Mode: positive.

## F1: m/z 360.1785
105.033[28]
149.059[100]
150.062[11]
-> Best ion formula, uncertain: C20H26NO5+. RT = 363 s.
Peaks:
  m/z 149.059 C9H9O2+
  m/z 105.033 C7H5O+

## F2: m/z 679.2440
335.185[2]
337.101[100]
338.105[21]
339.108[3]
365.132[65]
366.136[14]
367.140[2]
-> Best ion formula, uncertain: C38H40NaO10+. This ion alone may not settle the call. RT = 395 s

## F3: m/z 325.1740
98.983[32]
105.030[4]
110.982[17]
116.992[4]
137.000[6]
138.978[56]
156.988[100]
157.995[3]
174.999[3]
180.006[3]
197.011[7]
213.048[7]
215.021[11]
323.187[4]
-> C14H30O6P+; most likely C14H29O6P as [M+H]+. No structure assigned. A better scan would help confirm this. RT = 392 s.
Peaks:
  m/z 156.988 C2H6O6P+
  m/z 138.978 C2H4O5P+
  m/z 137.000 C3H6O4P+
  m/z 98.983 H4O4P+

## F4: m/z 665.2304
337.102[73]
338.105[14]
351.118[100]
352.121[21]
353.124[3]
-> Formula candidates: C28H41O18+ (score 0.42, explains 100%). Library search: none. RT = 382 s

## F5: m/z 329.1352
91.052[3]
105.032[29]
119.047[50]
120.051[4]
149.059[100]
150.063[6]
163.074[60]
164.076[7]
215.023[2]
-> C19H21O5+; most likely C19H20O5 as [M+H]+. No structure assigned. A better scan would help confirm this. RT = 383 s.
Peaks:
  m/z 163.074 C10H11O2+
  m/z 149.059 C9H9O2+
  m/z 119.047 C8H7O+
  m/z 105.032 C7H5O+
Possible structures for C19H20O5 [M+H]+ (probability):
  2-(2-benzoyloxyethoxy)ethyl 4-methylbenzoate, Cc1ccc(C(=O)OCCOCCOC(=O)c2ccccc2)cc1: 0.48
  other: 0.52

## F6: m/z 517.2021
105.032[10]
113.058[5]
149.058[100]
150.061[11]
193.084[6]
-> Best ion formula, uncertain: C27H33O10+. This ion alone may not settle the call. RT = 387 s.
Peaks:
  m/z 193.084 C11H13O3+
  m/z 149.058 C9H9O2+
  m/z 113.058 C6H9O2+
  m/z 105.032 C7H5O+

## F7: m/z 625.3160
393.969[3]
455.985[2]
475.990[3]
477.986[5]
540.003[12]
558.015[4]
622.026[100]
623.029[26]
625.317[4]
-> Best ion formula, uncertain: C30H50NaO12+. A better scan would help confirm this. Much of the strong signal is not assigned to this ion. RT = 352 s

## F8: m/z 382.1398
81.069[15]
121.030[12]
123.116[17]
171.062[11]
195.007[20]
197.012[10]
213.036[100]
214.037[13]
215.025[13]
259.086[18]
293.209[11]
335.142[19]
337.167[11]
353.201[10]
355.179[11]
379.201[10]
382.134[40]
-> Formula candidates: C20H20N3O5+ (score 0.37, explains 69%). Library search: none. RT = 353 s

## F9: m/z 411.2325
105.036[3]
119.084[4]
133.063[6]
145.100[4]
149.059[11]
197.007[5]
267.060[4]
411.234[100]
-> Best ion formula, uncertain: C20H36NaO7+. RT = 371 s.
Peaks:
  m/z 411.234 C20H36NaO7+ precursor
  m/z 149.059 C9H9O2+

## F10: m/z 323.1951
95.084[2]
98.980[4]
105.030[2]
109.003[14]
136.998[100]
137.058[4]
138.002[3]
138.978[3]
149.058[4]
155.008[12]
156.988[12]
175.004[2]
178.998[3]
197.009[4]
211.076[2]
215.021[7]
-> Best ion formula, uncertain: C15H32O5P+. A better scan would help confirm this. RT = 391 s.
Peaks:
  m/z 136.998 C3H6O4P+
  m/z 109.003 C2H6O3P+
Possible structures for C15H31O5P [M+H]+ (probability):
  butyl 3-dibutoxyphosphorylpropanoate, CCCCOC(=O)CCP(=O)(OCCCC)OCCCC: 0.22
  butyl 2-dibutoxyphosphorylpropanoate, CCCCOC(=O)C(C)P(=O)(OCCCC)OCCCC: 0.04
  other: 0.74

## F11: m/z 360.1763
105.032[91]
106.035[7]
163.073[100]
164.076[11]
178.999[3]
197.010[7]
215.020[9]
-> The ion is C20H26NO5+. Much of the strong signal is not assigned to this ion. RT = 405 s

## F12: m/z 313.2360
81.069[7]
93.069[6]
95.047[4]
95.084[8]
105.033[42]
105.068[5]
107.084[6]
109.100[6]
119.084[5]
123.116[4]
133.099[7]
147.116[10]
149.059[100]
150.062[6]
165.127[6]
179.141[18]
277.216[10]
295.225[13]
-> The ion is C18H33O4+. A better scan would help confirm this. RT = 355 s.
Peaks:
  m/z 295.225 C18H31O3+ (H2O lost)
  m/z 277.216 C18H29O2+ (2 H2O lost)
  m/z 179.141 C12H19O+
  m/z 165.127 C11H17O+
  m/z 149.059 C9H9O2+
  m/z 147.116 C11H15+
  m/z 133.099 C10H13+
  m/z 123.116 C9H15+
  m/z 119.084 C9H11+
  m/z 109.100 C8H13+
  m/z 107.084 C8H11+
  m/z 105.033 C7H5O+
  m/z 95.084 C7H11+
  m/z 95.047 C6H7O+
  m/z 93.069 C7H9+
  m/z 81.069 C6H9+

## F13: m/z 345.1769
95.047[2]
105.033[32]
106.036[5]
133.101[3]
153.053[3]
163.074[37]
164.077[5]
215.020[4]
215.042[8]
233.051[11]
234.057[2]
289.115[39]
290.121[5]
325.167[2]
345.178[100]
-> Best ion formula, uncertain: C15H31NaO5P+. Class: Organic phosphonic acids and derivatives. A better scan would help confirm this. RT = 389 s.
Peaks:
  m/z 345.178 C15H31NaO5P+ precursor
  m/z 289.115 C11H23NaO5P+ (C4H8 lost)
  m/z 215.042 C7H13NaO4P+
Possible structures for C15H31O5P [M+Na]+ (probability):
  butyl 3-dibutoxyphosphorylpropanoate, CCCCOC(=O)CCP(=O)(OCCCC)OCCCC: 0.29
  butyl 2-dibutoxyphosphorylpropanoate, CCCCOC(=O)C(C)P(=O)(OCCCC)OCCCC: 0.04
  other: 0.67

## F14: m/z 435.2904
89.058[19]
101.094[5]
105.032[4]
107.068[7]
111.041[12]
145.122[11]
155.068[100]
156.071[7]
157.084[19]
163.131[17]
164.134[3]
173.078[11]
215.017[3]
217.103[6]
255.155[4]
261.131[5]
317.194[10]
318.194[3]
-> Best ion formula, uncertain: C22H43O8+. This ion alone may not settle the call. Much of the strong signal is not assigned to this ion. RT = 401 s

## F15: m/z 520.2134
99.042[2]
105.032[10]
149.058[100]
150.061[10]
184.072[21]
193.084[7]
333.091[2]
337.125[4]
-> C26H34NO10+; most likely C26H30O10 as [M+NH4]+. No structure assigned. Class: Benzene and substituted derivatives. A better scan would help confirm this. RT = 373 s.
Peaks:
  m/z 193.084 C11H13O3+
  m/z 149.058 C9H9O2+
  m/z 105.032 C7H5O+
Possible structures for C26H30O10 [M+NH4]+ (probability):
  O=C(CCC(=O)OCCOCCOC(=O)c1ccccc1)OCCOCCOC(=O)c1ccccc1 (in silico): 0.19
  other: 0.81

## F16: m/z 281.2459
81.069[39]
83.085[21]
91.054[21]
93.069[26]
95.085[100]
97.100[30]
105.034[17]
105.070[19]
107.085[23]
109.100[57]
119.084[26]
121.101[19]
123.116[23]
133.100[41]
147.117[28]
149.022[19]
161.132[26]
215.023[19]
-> The ion is C18H33O2+. A better scan would help confirm this. RT = 366 s.
Peaks:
  m/z 147.117 C11H15+
  m/z 133.100 C10H13+
  m/z 123.116 C9H15+
  m/z 121.101 C9H13+
  m/z 119.084 C9H11+
  m/z 109.100 C8H13+
  m/z 107.085 C8H11+
  m/z 105.070 C8H9+
  m/z 97.100 C7H13+
  m/z 95.085 C7H11+
  m/z 93.069 C7H9+
  m/z 91.054 C7H7+
  m/z 83.085 C6H11+
  m/z 81.069 C6H9+

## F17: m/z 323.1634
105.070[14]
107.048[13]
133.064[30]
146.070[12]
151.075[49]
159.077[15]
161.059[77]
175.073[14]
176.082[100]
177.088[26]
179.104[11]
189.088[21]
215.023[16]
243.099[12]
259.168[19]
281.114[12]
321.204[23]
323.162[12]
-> The ion is C21H23O3+. A better scan would help confirm this. RT = 353 s.
Peaks:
  m/z 323.162 C21H23O3+ precursor
  m/z 281.114 C18H17O3+ (C3H6 lost)
  m/z 243.099 C15H15O3+ (C6H8 lost)
  m/z 161.059 C10H9O2+
  m/z 151.075 C9H11O2+
  m/z 133.064 C9H9O+
  m/z 107.048 C7H7O+
  m/z 105.070 C8H9+

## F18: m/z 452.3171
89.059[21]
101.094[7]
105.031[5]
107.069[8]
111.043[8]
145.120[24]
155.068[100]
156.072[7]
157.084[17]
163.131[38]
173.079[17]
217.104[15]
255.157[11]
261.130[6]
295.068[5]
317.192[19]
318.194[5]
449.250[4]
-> The ion is C22H46NO8+. A better scan would help confirm this. Much of the strong signal is not assigned to this ion. RT = 400 s

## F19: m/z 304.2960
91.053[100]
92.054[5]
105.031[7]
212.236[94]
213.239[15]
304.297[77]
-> Formula candidates: C16H38N3O2+ (score 0.19, explains 78%). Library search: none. RT = 398 s

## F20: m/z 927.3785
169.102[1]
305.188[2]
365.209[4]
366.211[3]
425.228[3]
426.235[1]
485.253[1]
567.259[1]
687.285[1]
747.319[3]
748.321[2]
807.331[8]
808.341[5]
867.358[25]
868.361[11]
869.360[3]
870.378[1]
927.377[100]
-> Precursor loses C2H4O2 to 867.358, C6H12O6 to 747.319. Formula: undetermined. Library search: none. RT = 354 s

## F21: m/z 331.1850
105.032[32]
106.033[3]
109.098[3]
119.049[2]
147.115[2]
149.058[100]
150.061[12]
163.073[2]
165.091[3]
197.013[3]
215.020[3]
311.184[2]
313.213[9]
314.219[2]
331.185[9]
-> [M+Na]+ of C18H28O4; best candidate, uncertain: 2-(2-heptoxyethoxy)ethyl benzoate, CCCCCCCOCCOCCOC(=O)c1ccccc1. RT = 388 s.
Possible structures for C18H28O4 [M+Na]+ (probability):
  2-(2-heptoxyethoxy)ethyl benzoate, CCCCCCCOCCOCCOC(=O)c1ccccc1: 0.57
  other: 0.43

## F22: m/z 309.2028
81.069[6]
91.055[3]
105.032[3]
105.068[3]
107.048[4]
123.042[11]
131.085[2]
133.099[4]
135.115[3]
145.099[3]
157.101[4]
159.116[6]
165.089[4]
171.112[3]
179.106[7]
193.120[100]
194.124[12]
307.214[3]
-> Best ion formula, uncertain: C18H29O4+. A better scan would help confirm this. RT = 386 s.
Peaks:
  m/z 193.120 C12H17O2+
  m/z 179.106 C11H15O2+
  m/z 165.089 C10H13O2+
  m/z 159.116 C12H15+
  m/z 123.042 C7H7O2+
  m/z 81.069 C6H9+

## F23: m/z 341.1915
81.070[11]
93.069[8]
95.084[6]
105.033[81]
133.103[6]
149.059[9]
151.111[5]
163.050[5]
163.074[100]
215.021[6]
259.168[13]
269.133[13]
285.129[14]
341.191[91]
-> Precursor loses C4H8 to 285.129. Formula candidates: C13H29N2O8+ (score 0.22, explains 95%). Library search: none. RT = 355 s

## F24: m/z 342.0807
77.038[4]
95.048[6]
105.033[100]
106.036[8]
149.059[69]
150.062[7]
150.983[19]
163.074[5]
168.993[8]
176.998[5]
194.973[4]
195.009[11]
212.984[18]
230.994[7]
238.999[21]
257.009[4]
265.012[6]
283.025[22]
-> Probably not a sample metabolite as such: calcium adduct ion, CaC17H19N2OCl+. RT = 361 s

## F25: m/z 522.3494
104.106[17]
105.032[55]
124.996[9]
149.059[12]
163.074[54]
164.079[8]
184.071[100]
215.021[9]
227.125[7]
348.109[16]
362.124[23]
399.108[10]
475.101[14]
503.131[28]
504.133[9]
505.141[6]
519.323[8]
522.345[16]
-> Best ion formula, uncertain: C26H53NO7P+. A better scan would help confirm this. RT = 404 s.
Peaks:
  m/z 227.125 C12H19O4+
  m/z 163.074 C10H11O2+
  m/z 149.059 C9H9O2+
  m/z 105.032 C7H5O+
  m/z 104.106 C5H14NO+

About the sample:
Organism or sample type: Homo sapiens
Acquired on: maXis
Study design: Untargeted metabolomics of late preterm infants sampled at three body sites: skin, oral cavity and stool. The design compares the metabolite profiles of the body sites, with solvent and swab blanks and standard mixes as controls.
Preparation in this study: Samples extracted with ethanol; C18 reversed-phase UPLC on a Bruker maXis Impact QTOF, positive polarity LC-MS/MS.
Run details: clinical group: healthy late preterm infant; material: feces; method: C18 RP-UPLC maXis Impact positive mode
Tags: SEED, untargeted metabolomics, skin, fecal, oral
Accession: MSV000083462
